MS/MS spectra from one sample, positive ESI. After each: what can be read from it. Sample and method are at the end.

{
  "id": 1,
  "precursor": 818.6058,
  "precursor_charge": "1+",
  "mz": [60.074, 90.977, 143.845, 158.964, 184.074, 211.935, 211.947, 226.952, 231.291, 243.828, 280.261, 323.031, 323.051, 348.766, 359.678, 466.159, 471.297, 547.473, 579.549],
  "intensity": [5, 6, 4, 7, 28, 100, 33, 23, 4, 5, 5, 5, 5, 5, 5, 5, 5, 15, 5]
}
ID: Tentative composition C48H85NO7P+. This scan alone may not settle the call. Some main peaks are unassigned, so the spectrum may be mixed. Eluted at 1593 s.

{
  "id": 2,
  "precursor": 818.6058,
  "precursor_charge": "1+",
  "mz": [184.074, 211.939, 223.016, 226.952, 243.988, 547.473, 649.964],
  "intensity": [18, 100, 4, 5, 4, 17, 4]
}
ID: Tentative composition C48H85NO7P+. Some main peaks are unassigned, so the spectrum may be mixed. Eluted at 1540 s.

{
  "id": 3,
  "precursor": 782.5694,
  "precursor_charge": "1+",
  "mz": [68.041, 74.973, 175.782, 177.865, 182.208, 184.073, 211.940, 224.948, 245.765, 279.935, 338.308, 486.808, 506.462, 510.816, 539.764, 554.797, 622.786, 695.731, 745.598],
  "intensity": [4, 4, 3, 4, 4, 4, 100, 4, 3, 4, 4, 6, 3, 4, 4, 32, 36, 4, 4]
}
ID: Tentative composition C44H81NO8P+. Some main peaks are unassigned, so the spectrum may be mixed. Eluted at 1560 s.

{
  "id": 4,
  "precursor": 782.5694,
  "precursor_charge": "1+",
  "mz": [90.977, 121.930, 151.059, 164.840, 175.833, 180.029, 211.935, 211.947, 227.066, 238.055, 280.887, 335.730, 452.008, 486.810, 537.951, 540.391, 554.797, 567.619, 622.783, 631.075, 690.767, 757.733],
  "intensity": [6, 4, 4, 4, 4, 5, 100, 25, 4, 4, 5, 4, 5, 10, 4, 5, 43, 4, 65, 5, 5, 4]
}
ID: Tentative composition C44H81NO8P+. Some main peaks are unassigned, so the spectrum may be mixed. Eluted at 1586 s.

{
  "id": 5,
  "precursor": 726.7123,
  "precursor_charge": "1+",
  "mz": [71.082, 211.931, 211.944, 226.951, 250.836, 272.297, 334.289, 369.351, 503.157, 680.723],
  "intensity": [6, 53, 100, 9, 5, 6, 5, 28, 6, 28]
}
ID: Tentative composition C49H92NO2+. This scan alone may not settle the call. Some main peaks are unassigned, so the spectrum may be mixed. Eluted at 1568 s.

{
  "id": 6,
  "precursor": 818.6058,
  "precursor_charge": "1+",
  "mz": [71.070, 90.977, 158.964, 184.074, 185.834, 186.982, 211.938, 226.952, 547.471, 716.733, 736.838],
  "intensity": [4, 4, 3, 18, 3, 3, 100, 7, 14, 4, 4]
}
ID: Tentative composition C48H85NO7P+. Some main peaks are unassigned, so the spectrum may be mixed. Eluted at 1567 s.

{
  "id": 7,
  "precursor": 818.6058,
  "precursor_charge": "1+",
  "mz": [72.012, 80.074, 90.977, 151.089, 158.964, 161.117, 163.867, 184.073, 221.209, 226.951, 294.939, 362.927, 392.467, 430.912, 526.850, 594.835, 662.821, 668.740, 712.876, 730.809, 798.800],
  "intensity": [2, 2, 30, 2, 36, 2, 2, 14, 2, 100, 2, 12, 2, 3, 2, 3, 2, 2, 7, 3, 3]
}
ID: Tentative composition C48H85NO7P+. Some main peaks are unassigned, so the spectrum may be mixed. Eluted at 1629 s.

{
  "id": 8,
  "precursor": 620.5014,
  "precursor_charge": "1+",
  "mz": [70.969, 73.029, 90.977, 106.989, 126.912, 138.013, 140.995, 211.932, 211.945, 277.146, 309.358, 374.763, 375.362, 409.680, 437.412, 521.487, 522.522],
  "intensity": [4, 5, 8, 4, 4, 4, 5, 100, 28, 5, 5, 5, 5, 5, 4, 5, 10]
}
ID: Likely inorganic or metal-containing ion. This scan alone may not settle the call. Eluted at 1555 s.

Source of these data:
Organism or sample type: Saccharomyces cerevisiae
MS platform: Q Exactive
Method: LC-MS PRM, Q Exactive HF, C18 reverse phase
Material: yeast lipid extract spiked with target lipid standards
Project: MetaboLights MTBLS1376 - GNPS LipidCreator workbench to probe the lipidomic landscape - Targeted lipidomics analysis of S. cerevisiae to determine true and false identification
Keywords: GNPS Metabolomics MetaboLights
Accession: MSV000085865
